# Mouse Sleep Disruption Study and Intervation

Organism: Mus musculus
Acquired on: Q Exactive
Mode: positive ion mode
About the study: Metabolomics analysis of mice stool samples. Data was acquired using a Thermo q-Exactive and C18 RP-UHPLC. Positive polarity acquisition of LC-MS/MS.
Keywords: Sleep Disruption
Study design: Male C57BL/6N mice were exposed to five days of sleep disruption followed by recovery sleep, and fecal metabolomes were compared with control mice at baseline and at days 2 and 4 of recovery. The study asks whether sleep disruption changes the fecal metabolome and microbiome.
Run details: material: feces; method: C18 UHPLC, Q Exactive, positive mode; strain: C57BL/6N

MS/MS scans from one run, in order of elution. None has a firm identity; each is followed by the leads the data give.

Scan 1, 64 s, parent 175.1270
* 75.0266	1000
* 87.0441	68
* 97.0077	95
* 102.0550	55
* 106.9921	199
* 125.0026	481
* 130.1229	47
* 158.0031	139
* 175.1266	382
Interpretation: C8H19N2S+; most likely C8H18N2S as [M+H]+. No structure assigned.
Chance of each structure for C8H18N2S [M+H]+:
- N-(2-methylsulfanylethyl)piperidin-4-amine, CSCCNC1CCNCC1, p=0.39
- not listed, p=0.61
Peaks:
- 175.1266 = C8H19N2S+ precursor
- 75.0266 = C3H7S+

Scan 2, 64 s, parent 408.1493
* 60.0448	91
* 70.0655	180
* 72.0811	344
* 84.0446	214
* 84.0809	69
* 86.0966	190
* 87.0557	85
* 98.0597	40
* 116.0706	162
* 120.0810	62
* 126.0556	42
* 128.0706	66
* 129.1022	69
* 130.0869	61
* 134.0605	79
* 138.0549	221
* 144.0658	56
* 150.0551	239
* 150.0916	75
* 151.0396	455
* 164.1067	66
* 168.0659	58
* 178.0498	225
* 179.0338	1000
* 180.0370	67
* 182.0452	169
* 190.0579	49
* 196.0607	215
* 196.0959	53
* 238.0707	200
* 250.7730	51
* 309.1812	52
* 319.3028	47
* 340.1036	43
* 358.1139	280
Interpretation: C16H26NO11+; most likely C16H25NO11 as [M+H]+. No structure assigned.
Chance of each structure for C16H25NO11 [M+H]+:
- COC1(C(=O)O)CC(O)C(NC(C)=O)C(C(OC(C)=O)C(O)COC(C)=O)O1 (in silico), p=0.08
- COC1(C(=O)O)CC(OC(C)=O)C(NC(C)=O)C(C(O)C(O)COC(C)=O)O1, p=0.04
- not listed, p=0.88
Peaks:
- 358.1139 = C15H20NO9+ loss of CH6O2
- 340.1036 = C15H18NO8+ loss of CH8O3
- 196.0959 = C10H14NO3+
- 196.0607 = C9H10NO4+
- 182.0452 = C8H8NO4+
- 179.0338 = C9H7O4+
- 178.0498 = C9H8NO3+
- 168.0659 = C8H10NO3+
- 164.1067 = C10H14NO+
- 151.0396 = C8H7O3+
- 150.0916 = C9H12NO+
- 150.0551 = C8H8NO2+
- 144.0658 = C6H10NO3+
- 138.0549 = C7H8NO2+
- 134.0605 = C8H8NO+
- 130.0869 = C6H12NO2+
- 128.0706 = C6H10NO2+
- 126.0556 = C6H8NO2+
- 120.0810 = C8H10N+
- 116.0706 = C5H10NO2+
- 98.0597 = C5H8NO+
- 86.0966 = C5H12N+
- 84.0809 = C5H10N+
- 84.0446 = C4H6NO+
- 72.0811 = C4H10N+
- 70.0655 = C4H8N+
- 60.0448 = C2H6NO+

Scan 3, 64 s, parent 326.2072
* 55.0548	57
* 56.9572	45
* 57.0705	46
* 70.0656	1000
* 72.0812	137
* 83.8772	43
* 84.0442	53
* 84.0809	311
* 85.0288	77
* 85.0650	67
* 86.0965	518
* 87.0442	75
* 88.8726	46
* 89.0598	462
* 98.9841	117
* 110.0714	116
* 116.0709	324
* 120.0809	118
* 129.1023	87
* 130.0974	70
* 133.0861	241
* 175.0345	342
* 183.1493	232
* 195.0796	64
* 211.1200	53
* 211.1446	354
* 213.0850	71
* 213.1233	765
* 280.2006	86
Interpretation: Tentative formulas, best first: C16H28N3O4+ (score 0.85, explains 88%). If right, neutral C16H27N3O4, [M+H]+. Assuming C16H28N3O4+: peaks explained: 280.2006 C15H26N3O2+, 213.1233 C10H17N2O3+, 211.1446 C11H19N2O2+, 183.1493 C10H19N2O+, 130.0974 C5H12N3O+, 129.1023 C6H13N2O+, 120.0809 C8H10N+, 116.0709 C5H10NO2+, 110.0714 C5H8N3+, 87.0442 C4H7O2+, 86.0965 C5H12N+, 85.0650 C5H9O+, 85.0288 C4H5O2+, 84.0809 C5H10N+, 84.0442 C4H6NO+, 72.0812 C4H10N+, 70.0656 C4H8N+, 57.0705 C4H9+, 55.0548 C4H7+. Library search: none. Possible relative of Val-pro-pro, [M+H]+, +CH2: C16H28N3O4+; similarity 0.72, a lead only.

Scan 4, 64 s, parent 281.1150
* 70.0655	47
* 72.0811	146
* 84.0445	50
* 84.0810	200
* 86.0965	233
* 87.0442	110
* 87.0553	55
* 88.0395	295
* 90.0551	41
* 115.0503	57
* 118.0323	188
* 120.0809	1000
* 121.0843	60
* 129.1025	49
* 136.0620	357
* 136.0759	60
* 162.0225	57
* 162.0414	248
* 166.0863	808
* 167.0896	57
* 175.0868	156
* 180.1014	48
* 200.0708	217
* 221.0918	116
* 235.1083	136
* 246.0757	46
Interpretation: Likely Asp-Phe, NC(CC(=O)O)C(=O)NC(Cc1ccccc1)C(=O)O or a close isomer (C13H16N2O5, [M+H]+). A better scan would help confirm this.
Chance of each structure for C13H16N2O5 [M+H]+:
- Asp-Phe, NC(CC(=O)O)C(=O)NC(Cc1ccccc1)C(=O)O, p=0.74
- not listed, p=0.26
Peaks:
- 246.0757 = C13H12NO4+ loss of H2O + NH3
- 235.1083 = C12H15N2O3+ loss of CH2O2
- 221.0918 = C11H13N2O3+ loss of C2H4O2
- 200.0708 = C12H10NO2+ loss of CH7NO3
- 180.1014 = C10H14NO2+
- 175.0868 = C10H11N2O+
- 166.0863 = C9H12NO2+
- 136.0759 = C8H10NO+
- 129.1025 = C6H13N2O+
- 120.0809 = C8H10N+
- 115.0503 = C4H7N2O2+
- 90.0551 = C3H8NO2+
- 88.0395 = C3H6NO2+
- 87.0553 = C3H7N2O+
- 87.0442 = C4H7O2+
- 86.0965 = C5H12N+
- 84.0810 = C5H10N+
- 84.0445 = C4H6NO+
- 72.0811 = C4H10N+
- 70.0655 = C4H8N+

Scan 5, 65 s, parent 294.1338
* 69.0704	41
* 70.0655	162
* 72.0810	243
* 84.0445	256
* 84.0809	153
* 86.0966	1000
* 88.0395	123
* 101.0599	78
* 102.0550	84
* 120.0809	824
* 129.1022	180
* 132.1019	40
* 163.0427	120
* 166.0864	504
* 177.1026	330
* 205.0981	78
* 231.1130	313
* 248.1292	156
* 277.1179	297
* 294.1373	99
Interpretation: Tentative composition C15H20NO5+. A better scan would help confirm this.
Peaks:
- 294.1373 = C15H20NO5+ precursor
- 248.1292 = C14H18NO3+ loss of CH2O2
- 166.0864 = C9H12NO2+
- 132.1019 = C6H14NO2+
- 120.0809 = C8H10N+
- 102.0550 = C4H8NO2+
- 101.0599 = C5H9O2+
- 88.0395 = C3H6NO2+
- 86.0966 = C5H12N+
- 84.0809 = C5H10N+
- 84.0445 = C4H6NO+
- 72.0810 = C4H10N+
- 70.0655 = C4H8N+
- 69.0704 = C5H9+

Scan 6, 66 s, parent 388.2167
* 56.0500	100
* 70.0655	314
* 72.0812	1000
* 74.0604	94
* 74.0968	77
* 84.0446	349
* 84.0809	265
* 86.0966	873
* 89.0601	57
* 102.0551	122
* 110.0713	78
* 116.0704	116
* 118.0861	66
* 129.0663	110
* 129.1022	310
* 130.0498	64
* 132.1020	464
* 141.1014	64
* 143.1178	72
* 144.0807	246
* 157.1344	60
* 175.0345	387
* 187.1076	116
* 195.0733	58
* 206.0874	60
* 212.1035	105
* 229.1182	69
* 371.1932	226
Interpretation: C16H30N5O6+; most likely C16H29N5O6 as [M+H]+. No structure assigned. A better scan would help confirm this.
Chance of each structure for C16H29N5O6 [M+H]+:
- Gln-Gln-Leu, CC(C)CC(NC(=O)C(CCC(N)=O)NC(=O)C(N)CCC(N)=O)C(=O)O, p=0.31
- Gln-Gln-Ile, CCC(C)C(NC(=O)C(CCC(N)=O)NC(=O)C(N)CCC(N)=O)C(=O)O, p=0.07
- not listed, p=0.62
Peaks:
- 371.1932 = C16H27N4O6+ loss of NH3
- 229.1182 = C10H17N2O4+
- 212.1035 = C9H14N3O3+
- 206.0874 = C5H12N5O4+
- 195.0733 = C4H11N4O5+
- 187.1076 = C8H15N2O3+
- 175.0345 = C5H7N2O5+
- 157.1344 = C8H17N2O+
- 144.0807 = C10H10N+
- 143.1178 = C7H15N2O+
- 132.1020 = C6H14NO2+
- 130.0498 = C5H8NO3+
- 129.1022 = C6H13N2O+
- 129.0663 = C5H9N2O2+
- 118.0861 = C5H12NO2+
- 116.0704 = C5H10NO2+
- 110.0713 = C5H8N3+
- 102.0551 = C4H8NO2+
- 89.0601 = C4H9O2+
- 86.0966 = C5H12N+
- 84.0809 = C5H10N+
- 84.0446 = C4H6NO+
- 74.0968 = C4H12N+
- 74.0604 = C3H8NO+
- 72.0812 = C4H10N+
- 70.0655 = C4H8N+
- 56.0500 = C3H6N+

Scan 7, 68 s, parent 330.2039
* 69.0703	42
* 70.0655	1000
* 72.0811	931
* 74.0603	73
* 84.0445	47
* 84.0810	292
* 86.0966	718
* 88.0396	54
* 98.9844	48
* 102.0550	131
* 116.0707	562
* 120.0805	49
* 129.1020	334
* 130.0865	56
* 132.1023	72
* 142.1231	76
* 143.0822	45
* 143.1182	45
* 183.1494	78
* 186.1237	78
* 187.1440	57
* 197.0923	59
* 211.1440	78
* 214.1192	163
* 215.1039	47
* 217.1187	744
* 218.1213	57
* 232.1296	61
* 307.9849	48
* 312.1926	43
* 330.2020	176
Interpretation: [M+H]+ of C15H27N3O5; a weak lead is Ile-Thr-Pro, CCC(C)C(N)C(=O)NC(C(=O)N1CCCC1C(=O)O)C(C)O or something close to it.
Chance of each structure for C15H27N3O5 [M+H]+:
- Ile-Thr-Pro, CCC(C)C(N)C(=O)NC(C(=O)N1CCCC1C(=O)O)C(C)O, p=0.09
- Leu-Thr-Pro, CC(C)CC(N)C(=O)NC(C(=O)N1CCCC1C(=O)O)C(C)O, p=0.07
- not listed, p=0.84
Peaks:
- 330.2020 = C15H28N3O5+ precursor
- 312.1926 = C15H26N3O4+ loss of H2O
- 232.1296 = C9H18N3O4+ loss of C6H10O
- 217.1187 = C9H17N2O4+
- 215.1039 = C9H15N2O4+
- 214.1192 = C9H16N3O3+
- 211.1440 = C11H19N2O2+
- 197.0923 = C9H13N2O3+
- 187.1440 = C9H19N2O2+
- 186.1237 = C8H16N3O2+
- 183.1494 = C10H19N2O+
- 143.1182 = C7H15N2O+
- 143.0822 = C6H11N2O2+
- 142.1231 = C8H16NO+
- 132.1023 = C6H14NO2+
- 130.0865 = C6H12NO2+
- 129.1020 = C6H13N2O+
- 120.0805 = C8H10N+
- 116.0707 = C5H10NO2+
- 102.0550 = C4H8NO2+
- 88.0396 = C3H6NO2+
- 86.0966 = C5H12N+
- 84.0810 = C5H10N+
- 84.0445 = C4H6NO+
- 74.0603 = C3H8NO+
- 72.0811 = C4H10N+
- 70.0655 = C4H8N+
- 69.0703 = C5H9+

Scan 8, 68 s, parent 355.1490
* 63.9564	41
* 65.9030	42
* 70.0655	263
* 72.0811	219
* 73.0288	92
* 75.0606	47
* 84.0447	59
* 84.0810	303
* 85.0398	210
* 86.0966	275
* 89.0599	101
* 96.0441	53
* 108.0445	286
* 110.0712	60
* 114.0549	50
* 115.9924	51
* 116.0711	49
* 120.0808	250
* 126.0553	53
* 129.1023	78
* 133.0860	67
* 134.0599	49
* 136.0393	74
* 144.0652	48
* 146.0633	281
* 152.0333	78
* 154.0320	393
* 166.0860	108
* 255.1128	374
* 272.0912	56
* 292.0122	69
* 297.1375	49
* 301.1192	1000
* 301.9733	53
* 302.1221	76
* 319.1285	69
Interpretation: Tentative composition C16H23N2O7+. A better scan would help confirm this.
Peaks:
- 319.1285 = C16H19N2O5+ loss of 2 H2O
- 301.1192 = C16H17N2O4+ loss of 3 H2O
- 272.0912 = C15H14NO4+ loss of CH9NO3
- 255.1128 = C15H15N2O2+
- 166.0860 = C9H12NO2+
- 144.0652 = C6H10NO3+
- 136.0393 = C7H6NO2+
- 134.0599 = C8H8NO+
- 133.0860 = C6H13O3+
- 129.1023 = C6H13N2O+
- 126.0553 = C6H8NO2+
- 120.0808 = C8H10N+
- 116.0711 = C5H10NO2+
- 114.0549 = C5H8NO2+
- 108.0445 = C6H6NO+
- 96.0441 = C5H6NO+
- 89.0599 = C4H9O2+
- 86.0966 = C5H12N+
- 85.0398 = C3H5N2O+
- 84.0810 = C5H10N+
- 84.0447 = C4H6NO+
- 73.0288 = C3H5O2+
- 72.0811 = C4H10N+
- 70.0655 = C4H8N+

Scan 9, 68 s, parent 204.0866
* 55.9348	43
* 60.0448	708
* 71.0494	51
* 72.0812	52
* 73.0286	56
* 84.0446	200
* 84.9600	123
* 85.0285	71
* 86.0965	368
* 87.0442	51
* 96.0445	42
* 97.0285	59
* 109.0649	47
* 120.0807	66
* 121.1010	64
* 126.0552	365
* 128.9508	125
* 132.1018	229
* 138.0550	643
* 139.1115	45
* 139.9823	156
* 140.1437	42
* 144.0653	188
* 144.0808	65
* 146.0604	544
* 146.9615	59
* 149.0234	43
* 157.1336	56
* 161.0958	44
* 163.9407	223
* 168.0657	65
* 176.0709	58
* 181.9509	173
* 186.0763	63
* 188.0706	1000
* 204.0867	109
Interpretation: Tentative composition C8H14NO5+.
Chance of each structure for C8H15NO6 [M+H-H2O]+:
- N-acetylglucosamine, CC(=O)NC1C(O)OC(CO)C(O)C1O, p=0.11
- N-Acetyl-glucopyranosylamine, CC(=O)NC1OC(CO)C(O)C(O)C1O, p=0.07
- not listed, p=0.82
Peaks:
- 204.0867 = C8H14NO5+ precursor
- 186.0763 = C8H12NO4+ loss of H2O
- 168.0657 = C8H10NO3+ loss of 2 H2O
- 144.0653 = C6H10NO3+ loss of C2H4O2
- 138.0550 = C7H8NO2+ loss of CH6O3
- 132.1018 = C6H14NO2+ loss of C2O3
- 126.0552 = C6H8NO2+ loss of C2H6O3
- 109.0649 = C7H9O+ loss of CH5NO4
- 97.0285 = C5H5O2+
- 96.0445 = C5H6NO+
- 87.0442 = C4H7O2+
- 86.0965 = C5H12N+
- 85.0285 = C4H5O2+
- 84.0446 = C4H6NO+
- 73.0286 = C3H5O2+
- 72.0812 = C4H10N+
- 71.0494 = C4H7O+
- 60.0448 = C2H6NO+

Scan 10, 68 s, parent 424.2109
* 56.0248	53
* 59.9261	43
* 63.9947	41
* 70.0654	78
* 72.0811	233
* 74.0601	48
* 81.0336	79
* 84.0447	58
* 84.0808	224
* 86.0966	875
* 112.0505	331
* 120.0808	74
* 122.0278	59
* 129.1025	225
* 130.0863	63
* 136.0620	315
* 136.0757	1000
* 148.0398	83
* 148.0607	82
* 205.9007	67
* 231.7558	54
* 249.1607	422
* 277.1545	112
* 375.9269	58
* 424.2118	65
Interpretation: [M+H]+ of C20H29N3O7; a weak lead is Ile-Tyr-Glu, CCC(C)C(N)C(=O)NC(Cc1ccc(O)cc1)C(=O)NC(CCC(=O)O)C(=O)O or something close to it. Class: Polypeptides.
Chance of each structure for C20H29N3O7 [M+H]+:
- Ile-Tyr-Glu, CCC(C)C(N)C(=O)NC(Cc1ccc(O)cc1)C(=O)NC(CCC(=O)O)C(=O)O, p=0.43
- Leu-Tyr-Glu, CC(C)CC(N)C(=O)NC(Cc1ccc(O)cc1)C(=O)NC(CCC(=O)O)C(=O)O, p=0.07
- not listed, p=0.50
Peaks:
- 424.2118 = C20H30N3O7+ precursor
- 277.1545 = C15H21N2O3+
- 249.1607 = C14H21N2O2+
- 148.0607 = C5H10NO4+
- 148.0398 = C8H6NO2+
- 136.0757 = C8H10NO+
- 130.0863 = C6H12NO2+
- 129.1025 = C6H13N2O+
- 120.0808 = C8H10N+
- 112.0505 = C4H6N3O+
- 86.0966 = C5H12N+
- 84.0808 = C5H10N+
- 84.0447 = C4H6NO+
- 81.0336 = C5H5O+
- 74.0601 = C3H8NO+
- 72.0811 = C4H10N+
- 70.0654 = C4H8N+

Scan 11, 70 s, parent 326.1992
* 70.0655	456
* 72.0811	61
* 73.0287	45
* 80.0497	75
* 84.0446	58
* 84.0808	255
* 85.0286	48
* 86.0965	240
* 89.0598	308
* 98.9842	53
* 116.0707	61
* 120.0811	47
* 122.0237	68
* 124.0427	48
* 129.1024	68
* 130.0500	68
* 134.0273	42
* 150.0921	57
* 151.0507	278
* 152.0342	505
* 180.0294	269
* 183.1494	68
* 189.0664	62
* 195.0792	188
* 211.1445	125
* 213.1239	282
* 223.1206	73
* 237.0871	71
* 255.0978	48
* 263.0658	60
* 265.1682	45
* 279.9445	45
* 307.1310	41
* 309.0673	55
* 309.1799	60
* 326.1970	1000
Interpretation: Small ions: 150.0921 C9H12NO+, 120.0811 C8H10N+, 116.0707 C5H10NO2+, 89.0598 C4H9O2+, 86.0965 C5H12N+, 85.0286 C4H5O2+, 84.0808 C5H10N+, 84.0446 C4H6NO+, 80.0497 C5H6N+, 73.0287 C3H5O2+, 72.0811 C4H10N+, 70.0655 C4H8N+. Formula: undetermined. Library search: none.

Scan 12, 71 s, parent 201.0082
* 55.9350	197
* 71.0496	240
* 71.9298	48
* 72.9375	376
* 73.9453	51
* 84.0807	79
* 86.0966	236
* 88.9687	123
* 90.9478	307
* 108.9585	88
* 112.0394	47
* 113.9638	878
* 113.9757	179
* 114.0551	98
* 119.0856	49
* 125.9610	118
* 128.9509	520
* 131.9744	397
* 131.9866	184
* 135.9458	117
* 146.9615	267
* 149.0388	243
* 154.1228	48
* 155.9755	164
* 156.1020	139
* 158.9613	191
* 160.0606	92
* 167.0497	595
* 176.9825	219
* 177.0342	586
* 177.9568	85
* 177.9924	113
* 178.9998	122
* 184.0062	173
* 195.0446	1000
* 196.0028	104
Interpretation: Probably not a sample metabolite as such: iron adduct ion, FeC7H10N2Na+.

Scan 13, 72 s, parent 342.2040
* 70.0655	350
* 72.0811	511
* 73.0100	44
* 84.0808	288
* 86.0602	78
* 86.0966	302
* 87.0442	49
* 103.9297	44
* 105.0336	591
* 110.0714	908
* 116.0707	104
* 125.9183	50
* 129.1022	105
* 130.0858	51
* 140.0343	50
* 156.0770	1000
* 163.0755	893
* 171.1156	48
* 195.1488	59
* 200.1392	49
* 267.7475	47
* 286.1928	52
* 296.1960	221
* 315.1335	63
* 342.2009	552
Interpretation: Tentative composition C16H28N3O5+. A better scan would help confirm this.
Peaks:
- 342.2009 = C16H28N3O5+ precursor
- 296.1960 = C15H26N3O3+ loss of CH2O2
- 200.1392 = C9H18N3O2+
- 195.1488 = C11H19N2O+
- 163.0755 = C10H11O2+
- 156.0770 = C6H10N3O2+
- 140.0343 = C6H6NO3+
- 130.0858 = C6H12NO2+
- 129.1022 = C6H13N2O+
- 116.0707 = C5H10NO2+
- 110.0714 = C5H8N3+
- 105.0336 = C7H5O+
- 87.0442 = C4H7O2+
- 86.0966 = C5H12N+
- 86.0602 = C4H8NO+
- 84.0808 = C5H10N+
- 72.0811 = C4H10N+
- 70.0655 = C4H8N+

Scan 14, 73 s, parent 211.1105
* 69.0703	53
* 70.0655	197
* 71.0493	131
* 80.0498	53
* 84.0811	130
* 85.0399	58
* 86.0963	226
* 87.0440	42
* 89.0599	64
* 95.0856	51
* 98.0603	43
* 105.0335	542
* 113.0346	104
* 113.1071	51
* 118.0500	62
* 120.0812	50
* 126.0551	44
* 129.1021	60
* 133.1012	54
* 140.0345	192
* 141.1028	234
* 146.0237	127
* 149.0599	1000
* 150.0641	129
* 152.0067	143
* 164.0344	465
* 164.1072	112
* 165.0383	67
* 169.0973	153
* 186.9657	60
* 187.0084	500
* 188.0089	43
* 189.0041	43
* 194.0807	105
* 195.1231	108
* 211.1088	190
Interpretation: Small ions: 133.1012 C10H13+, 95.0856 C7H11+, 89.0599 C4H9O2+, 86.0963 C5H12N+, 69.0703 C5H9+. Formula: undetermined. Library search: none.

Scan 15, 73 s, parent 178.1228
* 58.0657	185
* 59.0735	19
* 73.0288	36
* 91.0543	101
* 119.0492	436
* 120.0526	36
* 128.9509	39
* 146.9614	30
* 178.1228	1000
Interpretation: [M]+ of C11H16NO, probably trimethyl(phenacyl)azanium, C[N+](C)(C)CC(=O)c1ccccc1.
Chance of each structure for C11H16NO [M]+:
- trimethyl(phenacyl)azanium, C[N+](C)(C)CC(=O)c1ccccc1, p=0.76
- not listed, p=0.24
Peaks:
- 178.1228 = C11H16NO+ precursor
- 119.0492 = C8H7O+ from *CC(=O)c1ccccc1
- 91.0543 = C7H7+ loss of C4H9NO
- 58.0657 = C3H8N+ dimethyliminium
